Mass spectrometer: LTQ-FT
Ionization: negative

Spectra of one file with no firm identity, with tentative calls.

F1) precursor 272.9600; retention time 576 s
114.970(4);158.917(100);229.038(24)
Likely inorganic or metal-containing ion.

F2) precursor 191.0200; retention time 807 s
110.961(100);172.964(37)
Likely inorganic or metal-containing ion.

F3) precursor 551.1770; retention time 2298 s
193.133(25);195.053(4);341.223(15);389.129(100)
Ion formula probably C26H31O13-.

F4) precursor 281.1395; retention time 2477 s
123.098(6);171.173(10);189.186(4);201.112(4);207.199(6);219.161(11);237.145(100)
Ion formula probably C15H21O5-. Much of the strong signal is not assigned to this ion.

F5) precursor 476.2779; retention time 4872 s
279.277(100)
Ion formula probably C23H43NO7P-.

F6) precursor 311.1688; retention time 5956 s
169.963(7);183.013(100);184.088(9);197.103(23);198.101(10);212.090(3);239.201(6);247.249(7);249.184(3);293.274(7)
Tentatively C11-LAS, CCCCCCC(CCCC)c1ccc(S(=O)(=O)O)cc1 or a related isomer (C17H28O3S, [M-H]-).
Structure candidates for C17H28O3S [M-H]-, most likely first: C11-LAS, CCCCCCC(CCCC)c1ccc(S(=O)(=O)O)cc1 (0.11); 4-undecylbenzenesulfonic acid, CCCCCCCCCCCc1ccc(S(=O)(=O)O)cc1 (0.04); none of these (0.85)
Assigned peaks: 183.013: C8H7O3S-; 239.201: C15H27O2- loss of C2OS

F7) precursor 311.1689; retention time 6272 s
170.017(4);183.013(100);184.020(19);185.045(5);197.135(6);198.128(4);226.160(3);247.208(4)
Ion formula probably C17H27O3S-.
Structure candidates for C17H28O3S [M-H]-, most likely first: 4-undecylbenzenesulfonic acid, CCCCCCCCCCCc1ccc(S(=O)(=O)O)cc1 (0.16); 4-undecan-3-ylbenzenesulfonic acid, CCCCCCCCC(CC)c1ccc(S(=O)(=O)O)cc1 (0.04); none of these (0.80)
Assigned peaks: 183.013: C8H7O3S-; 197.135: C15H17-; 247.208: C17H27O- loss of O2S
